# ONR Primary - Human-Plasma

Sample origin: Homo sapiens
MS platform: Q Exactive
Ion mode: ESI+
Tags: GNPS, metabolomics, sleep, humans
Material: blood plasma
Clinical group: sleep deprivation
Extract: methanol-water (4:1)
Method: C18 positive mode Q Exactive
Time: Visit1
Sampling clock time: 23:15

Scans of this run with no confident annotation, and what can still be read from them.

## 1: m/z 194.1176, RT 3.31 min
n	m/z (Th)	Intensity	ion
1	58.0656	19	C3H8N+ (C8H8O2 lost)
2	71.9521	31
3	107.0491	4	C7H7O+ (C4H9NO lost)
4	111.9682	8
5	112.9785	8
6	129.9790	5
7	130.9890	14
8	135.0440	63	C8H7O2+ (C3H9N lost)
9	194.1174	100	C11H16NO2+ precursor
Result: Ion C11H16NO2+, likely [M]+ of C11H16NO2; structure open.
Chance of each structure for C11H16NO2 [M]+: (4-carboxyphenyl)methyl-trimethylazanium, C[N+](C)(C)Cc1ccc(C(=O)O)cc1, p=0.48 | (3-carboxyphenyl)methyl-trimethylazanium, C[N+](C)(C)Cc1cccc(C(=O)O)c1, p=0.03 | other, p=0.49

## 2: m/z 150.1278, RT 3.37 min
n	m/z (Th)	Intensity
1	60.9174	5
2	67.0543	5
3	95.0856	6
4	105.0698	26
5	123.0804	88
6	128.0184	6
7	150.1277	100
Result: The ion is C10H16N+.

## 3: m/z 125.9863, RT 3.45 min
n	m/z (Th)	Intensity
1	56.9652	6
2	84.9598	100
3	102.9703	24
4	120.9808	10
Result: Likely calcium adduct ion: CaC3H4NO2+.

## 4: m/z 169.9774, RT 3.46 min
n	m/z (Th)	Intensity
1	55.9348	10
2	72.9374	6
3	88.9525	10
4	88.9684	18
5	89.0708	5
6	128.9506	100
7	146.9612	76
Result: Likely inorganic or metal-containing ion.

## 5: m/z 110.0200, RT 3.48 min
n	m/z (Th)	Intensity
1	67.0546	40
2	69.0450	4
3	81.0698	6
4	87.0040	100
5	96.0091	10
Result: Likely magnesium adduct ion: MgC2H4N3O+. A better scan would help confirm this.

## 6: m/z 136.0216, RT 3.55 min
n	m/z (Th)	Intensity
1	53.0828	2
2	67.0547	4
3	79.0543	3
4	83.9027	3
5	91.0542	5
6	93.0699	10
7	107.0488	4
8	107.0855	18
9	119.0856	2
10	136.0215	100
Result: No confident formula. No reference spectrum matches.

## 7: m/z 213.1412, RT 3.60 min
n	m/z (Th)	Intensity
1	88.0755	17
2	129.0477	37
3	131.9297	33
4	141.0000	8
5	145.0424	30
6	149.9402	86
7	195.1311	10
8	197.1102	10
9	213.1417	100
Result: Mass differences fit H2O to 195.1311. No confident formula. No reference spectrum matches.

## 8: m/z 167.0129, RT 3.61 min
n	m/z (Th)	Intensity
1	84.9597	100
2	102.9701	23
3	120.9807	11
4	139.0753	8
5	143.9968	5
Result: Likely inorganic or metal-containing ion.

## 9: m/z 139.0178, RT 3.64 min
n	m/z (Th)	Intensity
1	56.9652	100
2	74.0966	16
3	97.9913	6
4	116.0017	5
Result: Likely inorganic or metal-containing ion.

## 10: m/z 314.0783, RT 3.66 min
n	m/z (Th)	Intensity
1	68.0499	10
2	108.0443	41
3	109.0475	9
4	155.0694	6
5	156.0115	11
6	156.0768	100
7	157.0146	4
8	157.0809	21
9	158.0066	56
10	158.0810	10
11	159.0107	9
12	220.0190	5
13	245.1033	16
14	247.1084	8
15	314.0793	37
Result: By mass alone: 158.0810 C7H12NO3+, 156.0768 C6H10N3O2+, 108.0443 C6H6NO+, 68.0499 C4H6N+. No confident formula. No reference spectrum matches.

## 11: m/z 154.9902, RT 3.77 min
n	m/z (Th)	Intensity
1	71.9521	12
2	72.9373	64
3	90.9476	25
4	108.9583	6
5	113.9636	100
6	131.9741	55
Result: Likely inorganic or metal-containing ion.

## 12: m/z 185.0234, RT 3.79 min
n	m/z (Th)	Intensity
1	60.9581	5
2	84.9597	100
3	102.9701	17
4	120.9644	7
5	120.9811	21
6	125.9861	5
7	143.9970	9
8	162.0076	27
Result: Likely calcium adduct ion: CaC5H9N2O3+.

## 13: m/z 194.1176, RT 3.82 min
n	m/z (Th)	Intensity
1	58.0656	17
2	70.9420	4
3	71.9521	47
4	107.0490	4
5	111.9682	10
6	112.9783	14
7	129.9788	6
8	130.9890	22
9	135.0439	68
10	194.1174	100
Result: Ion C11H16NO2+, likely [M]+ of C11H16NO2; structure open.

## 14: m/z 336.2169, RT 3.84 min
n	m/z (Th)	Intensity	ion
1	177.8154	6
2	191.8104	6
3	227.0809	8
4	276.1967	11	C17H26NO2+ (C2H4O2 lost)
5	304.1908	12	C18H26NO3+ (CH4O lost)
6	336.2167	100	C19H30NO4+ precursor
Result: Ion C19H30NO4+, likely [M+H]+ of C19H29NO4; structure open.
Chance of each structure for C19H29NO4 [M+H]+: methyl 12-(4-hydroxyanilino)-12-oxododecanoate, COC(=O)CCCCCCCCCCC(=O)Nc1ccc(O)cc1, p=0.12 | C=C(CCOC(C)=O)C(=O)NCC1(OC)C2CC3CC(C2)CC1C3, p=0.03 | other, p=0.85

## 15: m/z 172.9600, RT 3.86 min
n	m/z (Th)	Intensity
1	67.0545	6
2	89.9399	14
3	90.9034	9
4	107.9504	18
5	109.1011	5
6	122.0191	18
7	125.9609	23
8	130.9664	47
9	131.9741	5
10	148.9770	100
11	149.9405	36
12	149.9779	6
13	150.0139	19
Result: Likely inorganic or metal-containing ion.

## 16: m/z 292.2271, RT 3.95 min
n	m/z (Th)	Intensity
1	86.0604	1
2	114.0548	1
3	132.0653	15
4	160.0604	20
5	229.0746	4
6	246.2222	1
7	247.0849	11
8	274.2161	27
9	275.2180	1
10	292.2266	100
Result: Best ion formula, uncertain: C18H30NO2+.
